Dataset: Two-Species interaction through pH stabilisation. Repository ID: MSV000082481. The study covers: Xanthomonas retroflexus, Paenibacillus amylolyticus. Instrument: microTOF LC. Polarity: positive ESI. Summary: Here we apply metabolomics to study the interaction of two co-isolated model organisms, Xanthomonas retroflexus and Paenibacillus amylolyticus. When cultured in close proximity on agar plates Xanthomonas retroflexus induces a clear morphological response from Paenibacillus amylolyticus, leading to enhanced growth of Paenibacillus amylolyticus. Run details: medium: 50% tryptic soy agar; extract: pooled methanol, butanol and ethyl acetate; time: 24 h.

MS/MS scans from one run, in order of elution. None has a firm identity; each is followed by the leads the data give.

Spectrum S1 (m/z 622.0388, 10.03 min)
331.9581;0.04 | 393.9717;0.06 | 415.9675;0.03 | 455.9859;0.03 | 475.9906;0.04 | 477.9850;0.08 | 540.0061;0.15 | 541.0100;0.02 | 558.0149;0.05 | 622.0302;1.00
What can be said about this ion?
Likely inorganic or metal-containing ion. A better scan would help confirm this. Confidence 0.77.

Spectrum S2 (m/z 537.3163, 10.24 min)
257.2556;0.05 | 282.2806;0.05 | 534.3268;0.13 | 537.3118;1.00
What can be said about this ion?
Ion formula probably C31H47NaO4P+. Another ion of the same compound would help confirm this.

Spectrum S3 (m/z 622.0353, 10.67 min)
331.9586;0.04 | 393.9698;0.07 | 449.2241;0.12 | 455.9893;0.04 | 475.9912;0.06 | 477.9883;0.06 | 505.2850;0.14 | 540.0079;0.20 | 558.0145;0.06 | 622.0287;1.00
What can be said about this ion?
Likely inorganic or metal-containing ion. A better scan would help confirm this. Confidence 0.78.

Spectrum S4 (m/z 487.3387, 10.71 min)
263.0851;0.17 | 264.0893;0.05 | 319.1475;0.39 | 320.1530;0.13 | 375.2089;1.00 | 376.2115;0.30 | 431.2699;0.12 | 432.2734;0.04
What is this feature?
C30H48O3P+; most likely C30H47O3P as [M+H]+. No structure assigned. Confidence 0.82.
Fragment ions: 319.1475 = C18H24O3P+; 375.2089 = C22H32O3P+; 431.2699 = C26H40O3P+ loss of C4H8
Chance of each structure for C30H47O3P [M+H]+: CCP(=O)(Oc1ccc(C(C)(C)C)cc1C(C)(C)C)Oc1ccc(C(C)(C)C)cc1C(C)(C)C (in silico) 13%; bis(2,4-ditert-butylphenyl) ethyl phosphite, CCOP(Oc1ccc(C(C)(C)C)cc1C(C)(C)C)Oc1ccc(C(C)(C)C)cc1C(C)(C)C 6%; bis(2,4-ditert-butyl-6-methylphenyl) hydrogen phosphite, Cc1cc(C(C)(C)C)cc(C(C)(C)C)c1OP(O)Oc1c(C)cc(C(C)(C)C)cc1C(C)(C)C 4%; something else 77%

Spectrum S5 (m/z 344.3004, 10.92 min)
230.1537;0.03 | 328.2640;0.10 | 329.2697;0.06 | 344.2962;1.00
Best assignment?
Ion formula probably C23H38NO+. Confidence 0.75.
Fragment ions: 230.1537 = C15H20NO+; 328.2640 = C22H34NO+ loss of CH4; 344.2962 = precursor

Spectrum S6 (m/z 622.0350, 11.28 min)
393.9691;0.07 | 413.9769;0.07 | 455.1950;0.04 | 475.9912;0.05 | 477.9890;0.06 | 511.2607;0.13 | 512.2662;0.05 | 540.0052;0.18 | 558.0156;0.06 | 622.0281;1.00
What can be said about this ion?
Likely inorganic or metal-containing ion. A better scan would help confirm this. Confidence 0.76.

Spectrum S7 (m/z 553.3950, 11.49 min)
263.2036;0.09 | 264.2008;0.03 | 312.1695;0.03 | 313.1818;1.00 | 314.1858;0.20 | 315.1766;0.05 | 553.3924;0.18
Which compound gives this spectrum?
Ion formula probably C30H58NaO5S+. A better scan would help confirm this. Confidence 0.63.
Chance of each structure for C30H58O5S [M+Na]+: Didodecyl 3,3'-sulphinylbispropionate, CCCCCCCCCCCCOC(=O)CC[S+]([O-])CCC(=O)OCCCCCCCCCCCC 20%; something else 80%

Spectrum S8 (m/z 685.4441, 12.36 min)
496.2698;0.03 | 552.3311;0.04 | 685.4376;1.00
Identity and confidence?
Tentatively Tris(2,4-di-tert-butylphenyl)phosphate, CC(C)(C)c1ccc(OP(=O)(Oc2ccc(C(C)(C)C)cc2C(C)(C)C)Oc2ccc(C(C)(C)C)cc2C(C)(C)C)c(C(C)(C)C)c1 (C42H63O4P, [M+Na]+). Another ion of the same compound would help confirm this. Confidence 0.69.

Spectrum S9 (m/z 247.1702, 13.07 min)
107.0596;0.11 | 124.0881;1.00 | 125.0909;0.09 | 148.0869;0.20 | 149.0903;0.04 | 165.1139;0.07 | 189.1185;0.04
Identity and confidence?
Ion formula probably C12H19N6+. Confidence 0.74.
Fragment ions: 107.0596 = C6H7N2+; 124.0881 = C6H10N3+; 148.0869 = C8H10N3+ loss of C4H9N3; 165.1139 = C8H13N4+ loss of C4H6N2

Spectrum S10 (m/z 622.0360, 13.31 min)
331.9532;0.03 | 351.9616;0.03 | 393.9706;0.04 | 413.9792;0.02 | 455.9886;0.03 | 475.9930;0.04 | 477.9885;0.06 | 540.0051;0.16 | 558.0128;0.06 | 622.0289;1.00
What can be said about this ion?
Likely inorganic or metal-containing ion. A better scan would help confirm this. Confidence 0.73.

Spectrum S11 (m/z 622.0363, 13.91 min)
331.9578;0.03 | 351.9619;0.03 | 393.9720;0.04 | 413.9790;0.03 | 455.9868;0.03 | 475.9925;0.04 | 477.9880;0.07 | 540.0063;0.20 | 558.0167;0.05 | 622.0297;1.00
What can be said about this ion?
Likely inorganic or metal-containing ion. A better scan would help confirm this. Confidence 0.67.
